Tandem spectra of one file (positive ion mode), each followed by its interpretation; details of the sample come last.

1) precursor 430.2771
(81.070, 7) (C6H9+);(89.059, 12) (C4H9O2+);(97.064, 10) (C6H9O+);(107.085, 9) (C8H11+);(109.101, 8) (C8H13+);(119.085, 7) (C9H11+);(121.064, 11) (C8H9O+);(133.085, 11) (C6H13O3+);(135.079, 12) (C9H11O+);(141.090, 22) (C8H13O2+);(159.080, 7) (C11H11O+);(175.111, 9) (C12H15O+);(187.110, 6) (C13H15O+);(281.145, 6);(281.173, 100) (C16H25O4+);(367.210, 19) (C20H31O6+ loss of C2H9NO);(385.221, 8);(430.273, 30) (C22H40NO7+ precursor)
-> Best ion formula, uncertain: C22H40NO7+. tR 7.0 min.

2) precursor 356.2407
(95.085, 12) (C7H11+);(107.085, 13) (C8H11+);(117.054, 50) (C5H9O3+);(119.085, 12) (C9H11+);(135.080, 14) (C9H11O+);(147.116, 13) (C11H15+);(179.069, 11) (C10H11O3+);(233.152, 14);(261.111, 17);(275.162, 20) (C17H23O3+ loss of C2H11NO2);(293.173, 100) (C17H25O4+ loss of C2H9NO);(303.158, 12);(321.131, 34);(321.168, 47);(325.214, 79);(327.230, 17);(339.178, 18);(339.229, 13)
-> Best ion formula, uncertain: C19H34NO5+. This spectrum alone may not be enough to confirm it. tR 7.1 min.

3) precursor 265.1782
(75.044, 63) (C3H7O2+);(107.085, 47) (C8H11+);(119.085, 50) (C9H11+);(131.085, 84) (C10H11+);(133.100, 53) (C10H13+);(135.080, 55) (C9H11O+);(145.100, 57) (C11H13+);(159.080, 46);(159.116, 53) (C12H15+);(173.095, 48);(173.131, 67) (C13H17+ loss of C3H8O3);(177.090, 58) (C11H13O2+ loss of C5H12O);(187.111, 64) (C13H15O+ loss of C3H10O2);(205.121, 49) (C13H17O2+ loss of C3H8O);(215.142, 52) (C15H19O+ loss of CH6O2);(219.137, 72) (C14H19O2+ loss of C2H6O);(247.132, 93);(265.178, 100) (C16H25O3+ precursor)
-> Ion formula C16H25O3+; adduct and structure open. tR 7.0 min.

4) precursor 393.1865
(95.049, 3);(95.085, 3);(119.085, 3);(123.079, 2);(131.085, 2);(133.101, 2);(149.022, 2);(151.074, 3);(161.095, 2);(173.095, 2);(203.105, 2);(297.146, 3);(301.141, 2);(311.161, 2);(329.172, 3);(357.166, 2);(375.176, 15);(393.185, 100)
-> Mass differences fit H2O to 375.176, 2 H2O to 357.166. Fragments with one fitting formula: 151.074 C9H11O2+, 133.101 C10H13+, 131.085 C10H11+, 123.079 C8H11O+, 119.085 C9H11+, 95.085 C7H11+, 95.049 C6H7O+. Candidate ion formulas, none certain: C19H30NaO7+ (score 0.49, explains 86%). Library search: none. tR 6.9 min.

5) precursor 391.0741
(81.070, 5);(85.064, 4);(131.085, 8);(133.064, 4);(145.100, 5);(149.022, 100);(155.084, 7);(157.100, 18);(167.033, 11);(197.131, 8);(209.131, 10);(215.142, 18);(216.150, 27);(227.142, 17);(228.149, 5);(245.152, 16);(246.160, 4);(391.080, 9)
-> Fragments with one fitting formula: 157.100 C12H13+, 155.084 C12H11+, 131.085 C10H11+. Candidate ion formulas, none certain: C20H20ClO4S+ (score 0.44, explains 85%). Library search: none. tR 7.1 min.

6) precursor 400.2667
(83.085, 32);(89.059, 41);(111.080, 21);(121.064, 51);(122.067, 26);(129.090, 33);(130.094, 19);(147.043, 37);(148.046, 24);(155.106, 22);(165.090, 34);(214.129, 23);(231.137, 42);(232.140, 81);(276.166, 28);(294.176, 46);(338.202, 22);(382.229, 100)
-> Best ion formula, uncertain: C21H38NO6+. Some main peaks are unassigned, so the spectrum may be mixed. tR 7.4 min.

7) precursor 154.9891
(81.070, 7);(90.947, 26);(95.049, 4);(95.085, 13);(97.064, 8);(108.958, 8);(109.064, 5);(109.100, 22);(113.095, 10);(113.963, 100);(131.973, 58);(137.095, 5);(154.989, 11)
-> Reads as iron adduct ion (FeC4H7N2O+). tR 7.1 min.

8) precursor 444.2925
(89.058, 6);(121.064, 8) (C8H9O+);(133.085, 4) (C6H13O3+);(147.043, 11) (C9H7O2+);(165.090, 10) (C10H13O2+);(231.136, 17) (C15H19O2+);(275.162, 12);(293.173, 13);(297.131, 7);(319.189, 6);(337.199, 6);(381.225, 100) (C21H33O6+ loss of C2H9NO);(408.288, 6);(444.293, 41) (C23H42NO7+ precursor)
-> Best ion formula, uncertain: C23H42NO7+. This spectrum alone may not be enough to confirm it. tR 7.4 min.

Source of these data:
Source given for the study: environmental samples
Mass spectrometer: Q Exactive
Preparation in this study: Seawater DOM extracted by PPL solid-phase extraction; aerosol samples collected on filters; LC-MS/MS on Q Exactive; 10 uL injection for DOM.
Bloom: 3
Setting: BEAST 2018 mesocosm experiment
Extract: PPL solid-phase extraction
Material: seawater dissolved organic matter
Data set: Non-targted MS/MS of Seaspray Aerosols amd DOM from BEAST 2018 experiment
